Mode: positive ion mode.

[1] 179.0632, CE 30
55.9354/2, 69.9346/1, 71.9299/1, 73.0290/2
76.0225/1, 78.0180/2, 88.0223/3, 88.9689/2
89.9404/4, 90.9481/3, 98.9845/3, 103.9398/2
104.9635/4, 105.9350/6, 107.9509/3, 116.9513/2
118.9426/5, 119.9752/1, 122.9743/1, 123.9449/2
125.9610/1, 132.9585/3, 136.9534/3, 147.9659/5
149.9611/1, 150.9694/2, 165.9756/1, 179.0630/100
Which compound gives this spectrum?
Likely inorganic or metal-containing ion. (p = 0.80). Observed at 189 s.

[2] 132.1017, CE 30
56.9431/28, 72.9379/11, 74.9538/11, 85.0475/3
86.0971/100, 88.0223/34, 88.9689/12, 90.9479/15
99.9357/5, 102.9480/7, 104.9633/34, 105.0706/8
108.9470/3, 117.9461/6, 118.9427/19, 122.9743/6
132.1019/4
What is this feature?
The ion is C6H14NO2+. Much of the strong signal is not assigned to this ion. Observed at 190 s.

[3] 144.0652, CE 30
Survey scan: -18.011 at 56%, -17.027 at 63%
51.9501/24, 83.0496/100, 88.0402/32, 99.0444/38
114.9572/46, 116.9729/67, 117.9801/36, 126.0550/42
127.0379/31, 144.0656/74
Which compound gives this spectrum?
The ion is C6H10NO3+. This scan alone may not settle the call. (p = 0.91). Observed at 189 s.
Structure candidates for C6H9NO3 [M+H]+, most likely first: 3-(4-oxoazetidin-2-yl)propanoic acid, O=C(O)CCC1CC(=O)N1 (11%); not listed (89%)
Annotated peaks: 83.0496 = C5H7O+ (CH3NO2 lost); 88.0402 = C3H6NO2+ (C3H4O lost); 99.0444 = C5H7O2+ (CH3NO lost); 126.0550 = C6H8NO2+ (H2O lost); 144.0656 = precursor

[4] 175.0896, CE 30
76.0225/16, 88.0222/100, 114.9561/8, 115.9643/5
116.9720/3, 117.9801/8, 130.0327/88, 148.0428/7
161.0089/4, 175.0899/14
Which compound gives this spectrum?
Likely formula C7H14N2OS ([M+H]+, ion C7H15N2OS+). (p = 0.89). Observed at 191 s.
Structure candidates for C7H14N2OS [M+H]+, most likely first: N,N-dimethylmorpholine-4-carbothioamide, CN(C)C(=S)N1CCOCC1 (37%); not listed (63%)
Annotated peaks: 76.0225 = C2H6NS+ (C5H9NO lost); 88.0222 = C3H6NS+ (C4H9NO lost); 130.0327 = C5H8NOS+ (C2H7N lost); 175.0899 = precursor

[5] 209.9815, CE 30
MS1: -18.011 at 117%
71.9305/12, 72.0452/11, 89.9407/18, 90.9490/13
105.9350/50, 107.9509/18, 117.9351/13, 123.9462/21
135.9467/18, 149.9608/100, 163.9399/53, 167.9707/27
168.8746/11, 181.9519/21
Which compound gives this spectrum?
Likely inorganic or metal-containing ion. (p = 0.80). Observed at 191 s.

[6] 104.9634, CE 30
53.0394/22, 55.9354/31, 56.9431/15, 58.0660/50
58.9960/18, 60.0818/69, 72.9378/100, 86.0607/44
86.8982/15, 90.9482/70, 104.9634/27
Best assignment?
Probably not a sample metabolite as such: iron adduct ion, FeCH5O2+. (p = 0.97). Observed at 189 s.

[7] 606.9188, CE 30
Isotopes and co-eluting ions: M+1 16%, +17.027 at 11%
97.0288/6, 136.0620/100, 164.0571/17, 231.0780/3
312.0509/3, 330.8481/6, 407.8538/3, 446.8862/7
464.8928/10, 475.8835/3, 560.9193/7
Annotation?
Low-mass fragments fit 164.0571 C6H6N5O+, 136.0620 C5H6N5+, 97.0288 C5H5O2+. Commonly read as 136.0620 (protonated adenine), though other structures fit. Observed at 189 s.

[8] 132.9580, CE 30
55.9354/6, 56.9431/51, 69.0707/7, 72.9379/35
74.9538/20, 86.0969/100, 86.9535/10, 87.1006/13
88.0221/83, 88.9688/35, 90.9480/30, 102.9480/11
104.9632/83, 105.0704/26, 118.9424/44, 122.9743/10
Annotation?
Likely inorganic or metal-containing ion. (p = 0.80). Observed at 190 s.

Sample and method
Organism: Homo sapiens
MS platform: Agilent 6545 QTOF
Genotype: control (empty vector)
Material: breast cancer cells
Strain: MDA-MB-231
Extract: 80% methanol
Sample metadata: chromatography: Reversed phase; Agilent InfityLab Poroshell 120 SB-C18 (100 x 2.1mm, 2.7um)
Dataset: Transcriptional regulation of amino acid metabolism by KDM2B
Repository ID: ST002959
